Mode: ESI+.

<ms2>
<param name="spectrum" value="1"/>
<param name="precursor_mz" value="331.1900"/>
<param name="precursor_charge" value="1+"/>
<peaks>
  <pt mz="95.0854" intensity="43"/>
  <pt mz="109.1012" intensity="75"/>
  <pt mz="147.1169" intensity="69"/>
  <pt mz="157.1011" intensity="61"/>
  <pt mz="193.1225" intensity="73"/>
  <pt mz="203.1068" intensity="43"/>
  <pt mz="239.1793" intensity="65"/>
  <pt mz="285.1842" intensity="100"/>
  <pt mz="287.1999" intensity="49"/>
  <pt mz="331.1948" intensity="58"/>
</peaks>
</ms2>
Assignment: Losses from the precursor: CO2 to 287.1999, CH2O2 to 285.1842. Candidate ion formulas, none certain: C20H27O4+, score 0.88. Assuming C20H27O4+: main product ions: 287.1999 C19H27O2+, 285.1842 C19H25O2+, 239.1793 C18H23+, 203.1068 C13H15O2+, 193.1225 C12H17O2+, 157.1011 C12H13+, 147.1169 C11H15+, 109.1012 C8H13+, 95.0854 C7H11+. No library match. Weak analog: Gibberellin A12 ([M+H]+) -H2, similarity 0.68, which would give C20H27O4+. tR 3.9 min.

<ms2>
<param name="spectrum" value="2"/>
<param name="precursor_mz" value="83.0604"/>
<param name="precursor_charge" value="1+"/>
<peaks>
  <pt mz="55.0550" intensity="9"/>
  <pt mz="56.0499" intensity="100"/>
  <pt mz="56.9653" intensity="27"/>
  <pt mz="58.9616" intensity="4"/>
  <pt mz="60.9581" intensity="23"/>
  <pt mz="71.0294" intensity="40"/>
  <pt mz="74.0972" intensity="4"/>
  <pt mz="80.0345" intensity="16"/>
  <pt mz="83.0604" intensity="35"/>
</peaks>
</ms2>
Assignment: The ion is C4H7N2+. A better scan would help confirm this. tR 4.1 min.

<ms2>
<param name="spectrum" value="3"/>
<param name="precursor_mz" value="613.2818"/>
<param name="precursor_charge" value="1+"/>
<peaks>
  <pt mz="126.0220" intensity="47" ion="C2H8NO3S+"/>
  <pt mz="208.0638" intensity="15" ion="C7H14NO4S+"/>
  <pt mz="209.1325" intensity="18"/>
  <pt mz="227.1431" intensity="18" ion="C16H19O+"/>
  <pt mz="319.2414" intensity="24"/>
  <pt mz="337.2519" intensity="53"/>
  <pt mz="462.2672" intensity="100"/>
  <pt mz="463.2706" intensity="32"/>
  <pt mz="480.2779" intensity="35"/>
  <pt mz="498.2886" intensity="19" ion="C23H48NO6S2+"/>
</peaks>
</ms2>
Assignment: [M+NH4]+ of C26H45NO10S2; a weak lead is 3-Sulfocholyltaurine, CC(CCC(=O)NCCS(=O)(=O)O)C1CCC2C3C(O)CC4CC(OS(=O)(=O)O)CCC4(C)C3CC(O)C12C or something close to it. Likely class: Steroids and steroid derivatives. tR 3.6 min.
Ranked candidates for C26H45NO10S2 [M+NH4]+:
  3-Sulfocholyltaurine, CC(CCC(=O)NCCS(=O)(=O)O)C1CCC2C3C(O)CC4CC(OS(=O)(=O)O)CCC4(C)C3CC(O)C12C (28%)
  CC(CCC(=O)NCCS(=O)(=O)O)C1CCC2C3C(OS(=O)(=O)O)CC4CC(O)CCC4(C)C3CC(O)C12C (14%)
  CC(CCC(=O)NCCS(=O)(=O)O)C1CCC2C3C(O)CC4CC(O)CCC4(C)C3CC(OS(=O)(=O)O)C12C (in silico) (3%)
  other (55%)

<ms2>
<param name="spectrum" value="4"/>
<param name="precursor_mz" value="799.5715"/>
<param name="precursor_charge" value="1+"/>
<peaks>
  <pt mz="147.1168" intensity="9" ion="C11H15+"/>
  <pt mz="159.1167" intensity="19" ion="C12H15+"/>
  <pt mz="161.1323" intensity="11" ion="C12H17+"/>
  <pt mz="173.1326" intensity="7" ion="C13H17+"/>
  <pt mz="213.1638" intensity="6" ion="C16H21+"/>
  <pt mz="337.2517" intensity="16" ion="C24H33O+"/>
  <pt mz="355.2628" intensity="100" ion="C24H35O2+"/>
  <pt mz="356.2662" intensity="30"/>
  <pt mz="373.2734" intensity="45" ion="C24H37O3+"/>
  <pt mz="374.2768" intensity="13"/>
</peaks>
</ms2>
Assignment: Best ion formula, uncertain: C48H79O9+. Another ion of the same compound would help confirm this. tR 4.0 min.

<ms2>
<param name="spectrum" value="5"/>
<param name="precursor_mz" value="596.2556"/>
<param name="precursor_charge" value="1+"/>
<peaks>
  <pt mz="126.0220" intensity="96" ion="C2H8NO3S+"/>
  <pt mz="199.1483" intensity="19" ion="C15H19+"/>
  <pt mz="208.0638" intensity="27" ion="C7H14NO4S+"/>
  <pt mz="209.1325" intensity="34" ion="C16H17+"/>
  <pt mz="227.1431" intensity="29" ion="C16H19O+"/>
  <pt mz="319.2414" intensity="37" ion="C24H31+"/>
  <pt mz="337.2519" intensity="76" ion="C24H33O+"/>
  <pt mz="338.2551" intensity="21"/>
  <pt mz="462.2672" intensity="100"/>
  <pt mz="463.2707" intensity="34"/>
</peaks>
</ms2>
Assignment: [M+H]+ of C26H45NO10S2; a weak lead is 3-Sulfocholyltaurine, CC(CCC(=O)NCCS(=O)(=O)O)C1CCC2C3C(O)CC4CC(OS(=O)(=O)O)CCC4(C)C3CC(O)C12C or something close to it. tR 3.6 min.
Ranked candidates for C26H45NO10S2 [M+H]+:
  3-Sulfocholyltaurine, CC(CCC(=O)NCCS(=O)(=O)O)C1CCC2C3C(O)CC4CC(OS(=O)(=O)O)CCC4(C)C3CC(O)C12C (40%)
  CC(CCC(=O)NCCS(=O)(=O)O)C1CCC2C3C(OS(=O)(=O)O)CC4CC(O)CCC4(C)C3CC(O)C12C (13%)
  CC(CCC(=O)NCCS(=O)(=O)O)C1CCC2C3C(OS(=O)(=O)O)C(O)C4CC(O)CCC4(C)C3CCC12C (6%)
  other (41%)

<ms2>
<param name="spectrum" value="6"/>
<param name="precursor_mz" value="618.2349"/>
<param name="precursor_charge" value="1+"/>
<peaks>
  <pt mz="86.0965" intensity="9" ion="C5H12N+"/>
  <pt mz="103.0390" intensity="6" ion="C4H7O3+"/>
  <pt mz="148.0040" intensity="100"/>
  <pt mz="395.2554" intensity="28"/>
  <pt mz="396.2593" intensity="7"/>
  <pt mz="484.2486" intensity="15"/>
  <pt mz="502.2593" intensity="15"/>
  <pt mz="503.2638" intensity="8"/>
  <pt mz="520.2714" intensity="21" ion="C26H43NNaO6S+"/>
  <pt mz="521.2731" intensity="6"/>
</peaks>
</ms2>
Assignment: [M+Na]+ of C26H45NO10S2; a weak lead is 3-Sulfocholyltaurine, CC(CCC(=O)NCCS(=O)(=O)O)C1CCC2C3C(O)CC4CC(OS(=O)(=O)O)CCC4(C)C3CC(O)C12C or something close to it. Likely class: Steroids and steroid derivatives. tR 3.7 min.
Ranked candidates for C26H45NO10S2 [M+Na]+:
  3-Sulfocholyltaurine, CC(CCC(=O)NCCS(=O)(=O)O)C1CCC2C3C(O)CC4CC(OS(=O)(=O)O)CCC4(C)C3CC(O)C12C (14%)
  CC(CCC(=O)NCCS(=O)(=O)O)C1CCC2C3C(OS(=O)(=O)O)CC4CC(O)CCC4(C)C3CC(O)C12C (9%)
  CC(CCC(=O)NCCS(=O)(=O)O)C1CCC2C3C(OS(=O)(=O)O)C(O)C4CC(O)CCC4(C)C3CCC12C (7%)
  other (70%)

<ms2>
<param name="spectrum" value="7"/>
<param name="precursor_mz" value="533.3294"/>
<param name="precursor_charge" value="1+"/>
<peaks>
  <pt mz="60.0812" intensity="22" ion="C3H10N+"/>
  <pt mz="85.0285" intensity="41" ion="C4H5O2+"/>
  <pt mz="121.1013" intensity="31" ion="C9H13+"/>
  <pt mz="126.0220" intensity="100" ion="C2H8NO3S+"/>
  <pt mz="319.2413" intensity="24"/>
  <pt mz="337.2517" intensity="60"/>
  <pt mz="410.2905" intensity="38"/>
  <pt mz="462.2674" intensity="90" ion="C26H40NO4S+"/>
  <pt mz="463.2714" intensity="33"/>
  <pt mz="480.2779" intensity="33" ion="C26H42NO5S+"/>
</peaks>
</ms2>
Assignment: [M+NH4]+ of C26H45NO7S; a weak lead is Taurocholic acid, CC(CCC(=O)NCCS(=O)(=O)O)C1CCC2C3C(O)CC4CC(O)CCC4(C)C3CC(O)C12C or something close to it. tR 3.6 min.

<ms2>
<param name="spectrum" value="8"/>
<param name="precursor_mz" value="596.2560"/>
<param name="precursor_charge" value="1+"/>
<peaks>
  <pt mz="126.0220" intensity="100" ion="C2H8NO3S+"/>
  <pt mz="199.1483" intensity="18" ion="C15H19+"/>
  <pt mz="208.0638" intensity="29" ion="C7H14NO4S+"/>
  <pt mz="209.1325" intensity="35" ion="C16H17+"/>
  <pt mz="227.1431" intensity="30" ion="C16H19O+"/>
  <pt mz="319.2414" intensity="37" ion="C24H31+"/>
  <pt mz="337.2519" intensity="76" ion="C24H33O+"/>
  <pt mz="338.2552" intensity="21"/>
  <pt mz="462.2673" intensity="100"/>
  <pt mz="463.2706" intensity="32"/>
</peaks>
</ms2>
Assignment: [M+H]+ of C26H45NO10S2; a weak lead is 3-Sulfocholyltaurine, CC(CCC(=O)NCCS(=O)(=O)O)C1CCC2C3C(O)CC4CC(OS(=O)(=O)O)CCC4(C)C3CC(O)C12C or something close to it. Likely class: Steroids and steroid derivatives. tR 3.4 min.
Ranked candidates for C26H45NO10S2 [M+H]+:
  3-Sulfocholyltaurine, CC(CCC(=O)NCCS(=O)(=O)O)C1CCC2C3C(O)CC4CC(OS(=O)(=O)O)CCC4(C)C3CC(O)C12C (40%)
  CC(CCC(=O)NCCS(=O)(=O)O)C1CCC2C3C(OS(=O)(=O)O)CC4CC(O)CCC4(C)C3CC(O)C12C (13%)
  CC(CCC(=O)NCCS(=O)(=O)O)C1CCC2C3C(OS(=O)(=O)O)C(O)C4CC(O)CCC4(C)C3CCC12C (6%)
  other (41%)

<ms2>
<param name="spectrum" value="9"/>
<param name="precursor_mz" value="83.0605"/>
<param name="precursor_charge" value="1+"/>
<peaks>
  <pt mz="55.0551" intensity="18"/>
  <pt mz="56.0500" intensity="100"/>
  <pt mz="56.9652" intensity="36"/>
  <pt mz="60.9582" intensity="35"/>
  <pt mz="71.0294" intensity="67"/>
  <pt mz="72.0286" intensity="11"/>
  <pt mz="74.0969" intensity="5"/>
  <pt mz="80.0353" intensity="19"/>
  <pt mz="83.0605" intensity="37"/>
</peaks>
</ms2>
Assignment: The ion is C4H7N2+. A better scan would help confirm this. Much of the strong signal is not assigned to this ion. tR 3.4 min.

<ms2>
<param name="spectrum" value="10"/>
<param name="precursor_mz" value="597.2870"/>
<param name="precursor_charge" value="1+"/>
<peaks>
  <pt mz="126.0221" intensity="46" ion="C2H8NO3S+"/>
  <pt mz="188.0709" intensity="15" ion="C11H10NO2+"/>
  <pt mz="189.0741" intensity="10" ion="C12H13S+"/>
  <pt mz="201.1641" intensity="16" ion="C15H21+"/>
  <pt mz="208.0638" intensity="14" ion="C7H14NO4S+"/>
  <pt mz="215.1796" intensity="11" ion="C16H23+"/>
  <pt mz="339.2676" intensity="14" ion="C24H35O+"/>
  <pt mz="464.2834" intensity="100"/>
  <pt mz="465.2866" intensity="34"/>
  <pt mz="482.2940" intensity="9" ion="C23H48NO5S2+"/>
</peaks>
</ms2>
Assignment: Likely Taurochenodeoxycholic acid 3-sulfate, CC(CCC(=O)NCCS(=O)(=O)O)C1CCC2C3C(O)CC4CC(OS(=O)(=O)O)CCC4(C)C3CCC12C or a close isomer (C26H45NO9S2, [M+NH4]+). Likely class: Steroids and steroid derivatives. tR 4.4 min.
Ranked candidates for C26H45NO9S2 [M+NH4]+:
  Taurochenodeoxycholic acid 3-sulfate, CC(CCC(=O)NCCS(=O)(=O)O)C1CCC2C3C(O)CC4CC(OS(=O)(=O)O)CCC4(C)C3CCC12C (38%)
  Taurochenodeoxycholic acid 7-sulfate, CC(CCC(=O)NCCS(=O)(=O)O)C1CCC2C3C(OS(=O)(=O)O)CC4CC(O)CCC4(C)C3CCC12C (12%)
  taurodeoxycholic acid 3-sulfate, CC(CCC(=O)NCCS(=O)(=O)O)C1CCC2C3CCC4CC(OS(=O)(=O)O)CCC4(C)C3CC(O)C12C (9%)
  other (41%)

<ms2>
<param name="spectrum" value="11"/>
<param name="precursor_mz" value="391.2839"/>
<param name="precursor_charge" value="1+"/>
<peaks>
  <pt mz="81.0699" intensity="16" ion="C6H9+"/>
  <pt mz="133.1013" intensity="13" ion="C10H13+"/>
  <pt mz="147.1169" intensity="18" ion="C11H15+"/>
  <pt mz="159.1168" intensity="40" ion="C12H15+"/>
  <pt mz="161.1324" intensity="20" ion="C12H17+"/>
  <pt mz="173.1325" intensity="13" ion="C13H17+"/>
  <pt mz="337.2518" intensity="18" ion="C24H33O+"/>
  <pt mz="355.2628" intensity="100" ion="C24H35O2+"/>
  <pt mz="356.2662" intensity="32"/>
  <pt mz="373.2734" intensity="21" ion="C24H37O3+"/>
</peaks>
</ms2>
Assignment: Likely cholic acid, CC(CCC(=O)O)C1CCC2C3C(O)CC4CC(O)CCC4(C)C3CC(O)C12C or a close isomer (C24H40O5, [M+H-H2O]+). Likely class: Steroids and steroid derivatives. tR 4.0 min.
Ranked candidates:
  cholic acid, CC(CCC(=O)O)C1CCC2C3C(O)CC4CC(O)CCC4(C)C3CC(O)C12C as [M+H-H2O]+ (35%)
  CC(CCC(=O)O)C1CCC2C3CCC4CC(O)CCC4(C)C34OC4CC12C as [M+H]+ (4%)
  3beta-Hydroxy-11-oxo-5beta-cholan-24-oic Acid, CC(CCC(=O)O)C1CCC2C3CCC4CC(O)CCC4(C)C3C(=O)CC12C as [M+H]+ (4%)
  CC(CCC(=O)O)C1CCC2C3C(O)CC4CC(O)CCC4(C)C3C(O)CC12C as [M+H-H2O]+ (4%)
  3alpha,12alpha,15alpha-Trihydroxy-5beta-cholan-24-oic Acid, CC(CCC(=O)O)C1CC(O)C2C3CCC4CC(O)CCC4(C)C3CC(O)C12C as [M+H-H2O]+ (4%)
  other (49%)

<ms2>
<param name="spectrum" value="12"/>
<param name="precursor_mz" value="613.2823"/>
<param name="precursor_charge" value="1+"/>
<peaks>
  <pt mz="126.0221" intensity="48" ion="C2H8NO3S+"/>
  <pt mz="208.0671" intensity="15"/>
  <pt mz="209.1325" intensity="17"/>
  <pt mz="227.1432" intensity="17" ion="C16H19O+"/>
  <pt mz="319.2415" intensity="28"/>
  <pt mz="337.2518" intensity="56"/>
  <pt mz="338.2551" intensity="15"/>
  <pt mz="462.2673" intensity="100"/>
  <pt mz="463.2708" intensity="34"/>
  <pt mz="480.2781" intensity="38"/>
</peaks>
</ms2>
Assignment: [M+NH4]+ of C26H45NO10S2; a weak lead is 3-Sulfocholyltaurine, CC(CCC(=O)NCCS(=O)(=O)O)C1CCC2C3C(O)CC4CC(OS(=O)(=O)O)CCC4(C)C3CC(O)C12C or something close to it. tR 4.2 min.
Ranked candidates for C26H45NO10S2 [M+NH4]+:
  3-Sulfocholyltaurine, CC(CCC(=O)NCCS(=O)(=O)O)C1CCC2C3C(O)CC4CC(OS(=O)(=O)O)CCC4(C)C3CC(O)C12C (28%)
  CC(CCC(=O)NCCS(=O)(=O)O)C1CCC2C3C(OS(=O)(=O)O)CC4CC(O)CCC4(C)C3CC(O)C12C (14%)
  CC(CCC(=O)NCCS(=O)(=O)O)C1CCC2C3C(O)CC4CC(O)CCC4(C)C3CC(OS(=O)(=O)O)C12C (in silico) (3%)
  other (55%)

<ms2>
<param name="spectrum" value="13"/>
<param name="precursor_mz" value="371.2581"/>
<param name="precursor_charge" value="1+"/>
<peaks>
  <pt mz="107.0854" intensity="32" ion="C8H11+"/>
  <pt mz="119.0855" intensity="23" ion="C9H11+"/>
  <pt mz="133.1011" intensity="22" ion="C10H13+"/>
  <pt mz="145.1011" intensity="24" ion="C11H13+"/>
  <pt mz="147.1167" intensity="30" ion="C11H15+"/>
  <pt mz="159.1165" intensity="30" ion="C12H15+"/>
  <pt mz="161.1322" intensity="18" ion="C12H17+"/>
  <pt mz="213.1635" intensity="20" ion="C16H21+"/>
  <pt mz="247.1685" intensity="26" ion="C16H23O2+"/>
  <pt mz="355.2625" intensity="100"/>
</peaks>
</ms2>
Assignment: The ion is C24H35O3+. Likely class: Steroids and steroid derivatives. tR 4.4 min.

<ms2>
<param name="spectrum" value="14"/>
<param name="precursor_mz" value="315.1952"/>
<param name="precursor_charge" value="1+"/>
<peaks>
  <pt mz="95.0855" intensity="13" ion="C7H11+"/>
  <pt mz="107.0856" intensity="10" ion="C8H11+"/>
  <pt mz="161.0963" intensity="11" ion="C11H13O+"/>
  <pt mz="213.1275" intensity="25" ion="C15H17O+"/>
  <pt mz="251.1793" intensity="23" ion="C19H23+"/>
  <pt mz="253.1949" intensity="11" ion="C19H25+"/>
  <pt mz="269.1896" intensity="46" ion="C19H25O+"/>
  <pt mz="270.1931" intensity="13"/>
  <pt mz="297.1843" intensity="12" ion="C20H25O2+"/>
  <pt mz="315.1952" intensity="100" ion="C20H27O3+ (precursor)"/>
</peaks>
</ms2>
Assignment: Ion C20H27O3+, likely [M+H]+ of C20H26O3; structure open. Likely class: Prenol lipids. tR 4.5 min.

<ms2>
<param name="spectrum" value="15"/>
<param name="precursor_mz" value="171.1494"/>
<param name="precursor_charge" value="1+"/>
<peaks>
  <pt mz="55.0552" intensity="7" ion="C4H7+"/>
  <pt mz="69.0708" intensity="6" ion="C5H9+"/>
  <pt mz="72.0447" intensity="55" ion="C3H6NO+"/>
  <pt mz="83.0855" intensity="18" ion="C6H11+"/>
  <pt mz="89.0710" intensity="86" ion="C3H9N2O+"/>
  <pt mz="122.0195" intensity="21"/>
  <pt mz="132.0042" intensity="7"/>
  <pt mz="148.9772" intensity="11"/>
  <pt mz="150.0143" intensity="37"/>
  <pt mz="171.1492" intensity="100" ion="C9H19N2O+ (precursor)"/>
</peaks>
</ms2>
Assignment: Tentatively 3-Cyclohexyl-1,1-dimethylurea, CN(C)C(=O)NC1CCCCC1 (C9H18N2O, [M+H]+). Likely class: Organic carbonic acids and derivatives. tR 4.5 min.
Ranked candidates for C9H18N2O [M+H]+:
  3-Cyclohexyl-1,1-dimethylurea, CN(C)C(=O)NC1CCCCC1 (63%)
  other (37%)

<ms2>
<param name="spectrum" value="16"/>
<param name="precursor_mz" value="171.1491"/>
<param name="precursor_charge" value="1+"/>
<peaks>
  <pt mz="55.0547" intensity="8" ion="C4H7+"/>
  <pt mz="72.0447" intensity="61" ion="C3H6NO+"/>
  <pt mz="83.0856" intensity="14" ion="C6H11+"/>
  <pt mz="89.0710" intensity="94" ion="C3H9N2O+"/>
  <pt mz="122.0196" intensity="21"/>
  <pt mz="130.9679" intensity="4"/>
  <pt mz="132.0037" intensity="7"/>
  <pt mz="148.9771" intensity="14"/>
  <pt mz="150.0142" intensity="38"/>
  <pt mz="171.1492" intensity="100" ion="C9H19N2O+ (precursor)"/>
</peaks>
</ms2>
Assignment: Tentatively 3-Cyclohexyl-1,1-dimethylurea, CN(C)C(=O)NC1CCCCC1 (C9H18N2O, [M+H]+). tR 4.6 min.
Ranked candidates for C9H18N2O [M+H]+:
  3-Cyclohexyl-1,1-dimethylurea, CN(C)C(=O)NC1CCCCC1 (63%)
  other (37%)

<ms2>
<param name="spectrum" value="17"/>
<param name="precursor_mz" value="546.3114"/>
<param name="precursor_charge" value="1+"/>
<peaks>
  <pt mz="97.1022" intensity="8" ion="C7H13+"/>
  <pt mz="145.1013" intensity="9" ion="C11H13+"/>
  <pt mz="395.2946" intensity="46" ion="C24H43O2S+"/>
  <pt mz="396.2979" intensity="15"/>
  <pt mz="397.3102" intensity="55"/>
  <pt mz="413.3051" intensity="100" ion="C24H45O3S+"/>
  <pt mz="414.3085" intensity="39"/>
  <pt mz="415.3203" intensity="49"/>
  <pt mz="466.3528" intensity="33" ion="C27H48NO5+"/>
  <pt mz="467.3567" intensity="11"/>
</peaks>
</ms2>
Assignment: Best ion formula, uncertain: C27H48NO8S+. A better scan would help confirm this. tR 4.6 min.

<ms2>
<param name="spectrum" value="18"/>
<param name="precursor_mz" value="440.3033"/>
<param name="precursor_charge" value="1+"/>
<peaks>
  <pt mz="95.0855" intensity="44" ion="C7H11+"/>
  <pt mz="126.0220" intensity="58"/>
  <pt mz="209.1329" intensity="41" ion="C16H17+"/>
  <pt mz="241.1950" intensity="52" ion="C18H25+"/>
  <pt mz="351.2316" intensity="90" ion="C24H31O2+"/>
  <pt mz="353.2470" intensity="100"/>
  <pt mz="369.2416" intensity="81" ion="C24H33O3+"/>
  <pt mz="371.2576" intensity="88"/>
  <pt mz="387.2528" intensity="71" ion="C24H35O4+"/>
  <pt mz="389.2681" intensity="73"/>
</peaks>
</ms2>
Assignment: The ion is C24H42NO6+. Likely class: Steroids and steroid derivatives. tR 3.6 min.

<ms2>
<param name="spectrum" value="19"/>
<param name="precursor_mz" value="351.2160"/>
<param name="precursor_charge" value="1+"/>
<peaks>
  <pt mz="95.0856" intensity="75" ion="C7H11+"/>
  <pt mz="107.0857" intensity="61" ion="C8H11+"/>
  <pt mz="126.0220" intensity="63"/>
  <pt mz="135.1170" intensity="100" ion="C10H15+"/>
  <pt mz="269.1895" intensity="59" ion="C19H25O+"/>
  <pt mz="271.2097" intensity="62"/>
  <pt mz="287.2000" intensity="76" ion="C19H27O2+"/>
  <pt mz="289.2150" intensity="94" ion="C19H29O2+"/>
  <pt mz="333.2051" intensity="62" ion="C20H29O4+"/>
  <pt mz="335.2279" intensity="76"/>
</peaks>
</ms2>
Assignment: Ion C20H31O5+, likely [M+H]+ of C20H30O5; structure open. A better scan would help confirm this. tR 3.3 min.

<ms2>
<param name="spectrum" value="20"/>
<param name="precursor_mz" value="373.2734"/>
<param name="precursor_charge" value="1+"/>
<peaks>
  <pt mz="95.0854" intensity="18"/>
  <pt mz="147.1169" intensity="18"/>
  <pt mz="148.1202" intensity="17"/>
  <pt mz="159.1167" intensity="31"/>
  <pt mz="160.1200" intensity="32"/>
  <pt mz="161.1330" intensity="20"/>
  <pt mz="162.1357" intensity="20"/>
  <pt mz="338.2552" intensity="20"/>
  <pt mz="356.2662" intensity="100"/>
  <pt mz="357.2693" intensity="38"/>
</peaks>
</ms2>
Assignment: Best ion formula, uncertain: C24H37O3+. Much of the strong signal is not assigned to this ion. tR 4.1 min.

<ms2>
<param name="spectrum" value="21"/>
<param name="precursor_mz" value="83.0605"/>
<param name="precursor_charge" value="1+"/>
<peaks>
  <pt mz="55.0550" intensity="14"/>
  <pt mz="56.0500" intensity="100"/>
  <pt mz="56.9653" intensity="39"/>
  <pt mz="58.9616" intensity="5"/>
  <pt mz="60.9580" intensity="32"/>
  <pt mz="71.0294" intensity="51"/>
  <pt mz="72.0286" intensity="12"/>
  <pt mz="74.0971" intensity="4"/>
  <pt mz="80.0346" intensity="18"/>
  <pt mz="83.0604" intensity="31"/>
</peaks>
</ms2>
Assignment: The ion is C4H7N2+. A better scan would help confirm this. Much of the strong signal is not assigned to this ion. tR 3.6 min.

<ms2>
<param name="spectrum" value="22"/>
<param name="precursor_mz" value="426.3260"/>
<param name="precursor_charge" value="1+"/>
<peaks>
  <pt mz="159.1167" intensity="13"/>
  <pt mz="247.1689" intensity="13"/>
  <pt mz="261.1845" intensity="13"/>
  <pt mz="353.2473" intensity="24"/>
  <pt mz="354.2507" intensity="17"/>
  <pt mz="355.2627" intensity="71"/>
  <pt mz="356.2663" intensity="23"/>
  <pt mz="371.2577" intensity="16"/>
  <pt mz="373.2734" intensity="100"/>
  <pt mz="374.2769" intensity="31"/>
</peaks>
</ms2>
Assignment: Low-mass fragments fit 159.1167 C12H15+. No formula scored well. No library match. tR 3.9 min.

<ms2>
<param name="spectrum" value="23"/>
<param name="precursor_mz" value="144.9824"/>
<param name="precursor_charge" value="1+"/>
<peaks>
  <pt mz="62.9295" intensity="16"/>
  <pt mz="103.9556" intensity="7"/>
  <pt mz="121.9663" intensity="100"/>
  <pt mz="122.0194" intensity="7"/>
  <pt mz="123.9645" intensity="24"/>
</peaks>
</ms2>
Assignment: Reads as inorganic or metal-containing ion. tR 4.4 min.

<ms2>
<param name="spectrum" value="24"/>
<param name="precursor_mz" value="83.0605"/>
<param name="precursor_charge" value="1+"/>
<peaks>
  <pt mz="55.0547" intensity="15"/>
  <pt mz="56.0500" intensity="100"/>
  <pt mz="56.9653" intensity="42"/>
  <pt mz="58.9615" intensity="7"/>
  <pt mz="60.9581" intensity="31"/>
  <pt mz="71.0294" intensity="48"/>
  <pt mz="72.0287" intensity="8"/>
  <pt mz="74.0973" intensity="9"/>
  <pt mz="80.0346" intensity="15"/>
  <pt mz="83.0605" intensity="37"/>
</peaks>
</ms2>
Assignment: The ion is C4H7N2+. A better scan would help confirm this. tR 4.5 min.

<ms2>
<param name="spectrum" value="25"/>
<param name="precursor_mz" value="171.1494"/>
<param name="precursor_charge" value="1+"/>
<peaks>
  <pt mz="55.0551" intensity="8" ion="C4H7+"/>
  <pt mz="72.0446" intensity="59" ion="C3H6NO+"/>
  <pt mz="83.0864" intensity="19" ion="C6H11+"/>
  <pt mz="89.0709" intensity="96" ion="C3H9N2O+"/>
  <pt mz="117.0699" intensity="9"/>
  <pt mz="131.0857" intensity="26"/>
  <pt mz="143.0874" intensity="8"/>
  <pt mz="145.1012" intensity="18"/>
  <pt mz="150.0160" intensity="12"/>
  <pt mz="171.1491" intensity="100" ion="C9H19N2O+ (precursor)"/>
</peaks>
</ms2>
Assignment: Tentatively 3-Cyclohexyl-1,1-dimethylurea, CN(C)C(=O)NC1CCCCC1 (C9H18N2O, [M+H]+). tR 3.9 min.
Ranked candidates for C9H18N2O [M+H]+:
  3-Cyclohexyl-1,1-dimethylurea, CN(C)C(=O)NC1CCCCC1 (62%)
  other (38%)

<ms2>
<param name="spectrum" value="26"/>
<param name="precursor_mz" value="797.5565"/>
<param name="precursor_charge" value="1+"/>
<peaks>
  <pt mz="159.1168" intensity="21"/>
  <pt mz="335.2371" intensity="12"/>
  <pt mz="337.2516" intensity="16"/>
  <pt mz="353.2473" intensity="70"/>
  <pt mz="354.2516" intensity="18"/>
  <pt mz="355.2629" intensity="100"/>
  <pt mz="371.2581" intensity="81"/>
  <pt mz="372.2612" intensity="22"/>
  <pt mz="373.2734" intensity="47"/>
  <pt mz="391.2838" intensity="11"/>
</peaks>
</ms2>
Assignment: Low-mass fragments fit 159.1168 C12H15+. No formula scored well. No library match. tR 4.2 min.

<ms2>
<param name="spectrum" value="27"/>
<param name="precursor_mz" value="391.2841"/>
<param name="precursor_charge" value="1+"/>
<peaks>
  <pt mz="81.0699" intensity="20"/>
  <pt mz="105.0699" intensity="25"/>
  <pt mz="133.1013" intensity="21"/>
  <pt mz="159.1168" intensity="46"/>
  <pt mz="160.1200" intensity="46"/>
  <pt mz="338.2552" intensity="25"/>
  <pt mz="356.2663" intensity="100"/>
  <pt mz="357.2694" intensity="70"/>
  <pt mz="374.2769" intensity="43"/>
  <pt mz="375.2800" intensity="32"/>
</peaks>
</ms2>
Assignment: Best ion formula, uncertain: C24H39O4+. Much of the strong signal is not assigned to this ion. tR 4.2 min.

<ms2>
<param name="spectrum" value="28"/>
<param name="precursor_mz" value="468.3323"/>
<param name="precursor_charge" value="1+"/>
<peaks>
  <pt mz="81.0700" intensity="18" ion="C6H9+"/>
  <pt mz="147.1170" intensity="16" ion="C11H15+"/>
  <pt mz="159.1168" intensity="33" ion="C12H15+"/>
  <pt mz="337.2516" intensity="20" ion="C24H33O+"/>
  <pt mz="355.2630" intensity="100" ion="C24H35O2+"/>
  <pt mz="356.2666" intensity="30"/>
  <pt mz="373.2737" intensity="40" ion="C24H37O3+"/>
  <pt mz="399.2884" intensity="15"/>
  <pt mz="447.2419" intensity="26"/>
  <pt mz="465.2527" intensity="35"/>
</peaks>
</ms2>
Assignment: Ion C26H46NO6+, likely [M+NH4]+ of C26H42O6; structure open. Likely class: Steroids and steroid derivatives. tR 4.0 min.

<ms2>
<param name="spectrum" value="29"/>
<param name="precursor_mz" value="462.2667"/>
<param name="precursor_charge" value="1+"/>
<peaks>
  <pt mz="126.0220" intensity="100" ion="C2H8NO3S+"/>
  <pt mz="159.1168" intensity="21" ion="C12H15+"/>
  <pt mz="199.1483" intensity="24" ion="C15H19+"/>
  <pt mz="208.0638" intensity="28" ion="C7H14NO4S+"/>
  <pt mz="209.1325" intensity="31" ion="C16H17+"/>
  <pt mz="213.1638" intensity="18" ion="C16H21+"/>
  <pt mz="227.1431" intensity="29" ion="C16H19O+"/>
  <pt mz="319.2412" intensity="31" ion="C24H31+"/>
  <pt mz="337.2519" intensity="60" ion="C24H33O+"/>
  <pt mz="462.2674" intensity="52" ion="C26H40NO4S+ (precursor)"/>
</peaks>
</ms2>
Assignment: Best ion formula, uncertain: C26H40NO4S+. tR 3.6 min.

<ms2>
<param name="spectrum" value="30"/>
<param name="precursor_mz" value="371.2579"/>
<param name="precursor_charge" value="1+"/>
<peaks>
  <pt mz="95.0854" intensity="55" ion="C7H11+"/>
  <pt mz="133.1013" intensity="35" ion="C10H13+"/>
  <pt mz="159.1167" intensity="37" ion="C12H15+"/>
  <pt mz="211.1482" intensity="32" ion="C16H19+"/>
  <pt mz="213.1638" intensity="33" ion="C16H21+"/>
  <pt mz="229.1584" intensity="34" ion="C16H21O+"/>
  <pt mz="335.2363" intensity="39" ion="C24H31O+"/>
  <pt mz="353.2471" intensity="72" ion="C24H33O2+"/>
  <pt mz="355.2627" intensity="100"/>
  <pt mz="371.2578" intensity="92" ion="C24H35O3+ (precursor)"/>
</peaks>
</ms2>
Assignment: The ion is C24H35O3+. Likely class: Steroids and steroid derivatives. Possibly formed in the source. tR 3.6 min.

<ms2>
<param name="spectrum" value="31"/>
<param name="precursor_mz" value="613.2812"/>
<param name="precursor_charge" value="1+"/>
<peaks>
  <pt mz="126.0220" intensity="48" ion="C2H8NO3S+"/>
  <pt mz="209.1324" intensity="17"/>
  <pt mz="227.1431" intensity="17" ion="C16H19O+"/>
  <pt mz="319.2413" intensity="26"/>
  <pt mz="337.2519" intensity="53"/>
  <pt mz="338.2550" intensity="15"/>
  <pt mz="462.2672" intensity="100"/>
  <pt mz="463.2705" intensity="34"/>
  <pt mz="480.2782" intensity="34"/>
  <pt mz="498.2888" intensity="18" ion="C23H48NO6S2+"/>
</peaks>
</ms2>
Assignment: [M+NH4]+ of C26H45NO10S2; a weak lead is 3-Sulfocholyltaurine, CC(CCC(=O)NCCS(=O)(=O)O)C1CCC2C3C(O)CC4CC(OS(=O)(=O)O)CCC4(C)C3CC(O)C12C or something close to it. Likely class: Steroids and steroid derivatives. tR 3.8 min.
Ranked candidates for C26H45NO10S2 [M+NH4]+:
  3-Sulfocholyltaurine, CC(CCC(=O)NCCS(=O)(=O)O)C1CCC2C3C(O)CC4CC(OS(=O)(=O)O)CCC4(C)C3CC(O)C12C (28%)
  CC(CCC(=O)NCCS(=O)(=O)O)C1CCC2C3C(OS(=O)(=O)O)CC4CC(O)CCC4(C)C3CC(O)C12C (14%)
  CC(CCC(=O)NCCS(=O)(=O)O)C1CCC2C3C(O)CC4CC(O)CCC4(C)C3CC(OS(=O)(=O)O)C12C (in silico) (3%)
  other (55%)

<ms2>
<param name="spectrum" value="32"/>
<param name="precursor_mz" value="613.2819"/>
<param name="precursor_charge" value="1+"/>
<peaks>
  <pt mz="126.0220" intensity="50" ion="C2H8NO3S+"/>
  <pt mz="208.0638" intensity="17" ion="C7H14NO4S+"/>
  <pt mz="209.1325" intensity="18"/>
  <pt mz="227.1430" intensity="19" ion="C16H19O+"/>
  <pt mz="319.2414" intensity="26"/>
  <pt mz="337.2519" intensity="53"/>
  <pt mz="462.2674" intensity="100"/>
  <pt mz="463.2707" intensity="33"/>
  <pt mz="480.2780" intensity="32"/>
  <pt mz="498.2886" intensity="16" ion="C23H48NO6S2+"/>
</peaks>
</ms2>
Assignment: [M+NH4]+ of C26H45NO10S2; a weak lead is 3-Sulfocholyltaurine, CC(CCC(=O)NCCS(=O)(=O)O)C1CCC2C3C(O)CC4CC(OS(=O)(=O)O)CCC4(C)C3CC(O)C12C or something close to it. Likely class: Steroids and steroid derivatives. tR 3.4 min.
Ranked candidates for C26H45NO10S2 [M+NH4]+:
  3-Sulfocholyltaurine, CC(CCC(=O)NCCS(=O)(=O)O)C1CCC2C3C(O)CC4CC(OS(=O)(=O)O)CCC4(C)C3CC(O)C12C (28%)
  CC(CCC(=O)NCCS(=O)(=O)O)C1CCC2C3C(OS(=O)(=O)O)CC4CC(O)CCC4(C)C3CC(O)C12C (14%)
  CC(CCC(=O)NCCS(=O)(=O)O)C1CCC2C3C(O)CC4CC(O)CCC4(C)C3CC(OS(=O)(=O)O)C12C (in silico) (3%)
  other (55%)

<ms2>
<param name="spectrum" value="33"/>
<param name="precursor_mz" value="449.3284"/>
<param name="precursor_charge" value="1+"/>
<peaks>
  <pt mz="95.0855" intensity="49" ion="C7H11+"/>
  <pt mz="107.0857" intensity="41" ion="C8H11+"/>
  <pt mz="109.1013" intensity="43" ion="C8H13+"/>
  <pt mz="126.0222" intensity="47"/>
  <pt mz="148.0040" intensity="100"/>
  <pt mz="159.1168" intensity="46" ion="C12H15+"/>
  <pt mz="211.1484" intensity="46" ion="C16H19+"/>
  <pt mz="253.1945" intensity="48"/>
  <pt mz="271.2048" intensity="50" ion="C19H27O+"/>
  <pt mz="395.2950" intensity="65" ion="C27H39O2+"/>
</peaks>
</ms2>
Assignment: Best ion formula, uncertain: C27H45O5+. tR 3.6 min.

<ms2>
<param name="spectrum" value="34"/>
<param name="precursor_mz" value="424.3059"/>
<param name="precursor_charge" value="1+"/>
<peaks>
  <pt mz="145.1012" intensity="10" ion="C11H13+"/>
  <pt mz="159.1167" intensity="12" ion="C12H15+"/>
  <pt mz="335.2362" intensity="29" ion="C24H31O+"/>
  <pt mz="353.2471" intensity="85" ion="C24H33O2+"/>
  <pt mz="354.2505" intensity="26"/>
  <pt mz="355.2613" intensity="11"/>
  <pt mz="371.2578" intensity="100" ion="C24H35O3+"/>
  <pt mz="372.2611" intensity="30"/>
  <pt mz="389.2685" intensity="32" ion="C24H37O4+"/>
  <pt mz="390.2718" intensity="11"/>
</peaks>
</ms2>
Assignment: Likely 3-alpha-7-beta-12-keto, CC(CCC(=O)O)C1CCC2C3C(O)CC4CC(O)CCC4(C)C3CC(=O)C12C or a close isomer (C24H38O5, [M+NH4]+). tR 4.2 min.
Ranked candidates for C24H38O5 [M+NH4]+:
  3-alpha-7-beta-12-keto, CC(CCC(=O)O)C1CCC2C3C(O)CC4CC(O)CCC4(C)C3CC(=O)C12C (46%)
  CC(CCC(=O)O)C1CCC2C3C(=O)C(O)C4CC(O)CCC4(C)C3CCC12C (5%)
  3alpha,12beta-Dihydroxy-11-oxo-5beta-cholan-24-oic Acid, CC(CCC(=O)O)C1CCC2C3CCC4CC(O)CCC4(C)C3C(=O)C(O)C12C (4%)
  CC(CCC(=O)O)C1CCC2C3OC(=O)CC4CC(O)CCC4(C)C3CCC12C (3%)
  CC(CCC(=O)O)C1CC(=O)C2C3CCC4CC(O)CCC4(C)C3CC(O)C12C (3%)
  other (39%)

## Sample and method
Organism or sample type: Mus musculus
Instrument: Q-Exactive
Preparation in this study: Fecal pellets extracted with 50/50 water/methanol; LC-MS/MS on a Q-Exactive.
Study design: Fecal pellets were collected repeatedly over several weeks from male LDLR knockout mice on a high-fat diet. Mice were housed either in a chamber with intermittent hypoxia (IHH) or on the counter in room air, with different exposure durations. The study looks at how the exposure changes the fecal metabolome over time.
Genotype: LDLR knockout
Extract: 50/50 water/methanol
Time: collection 3
Material: feces
Setting: On counter
Latitude and longitude as deposited: 32.84 N, 117.26 W
Medium: high-fat diet
Cage: 4
Treatment: room air control
Dose: 8 weeks
Data set: Mouse Fecal Metabolites
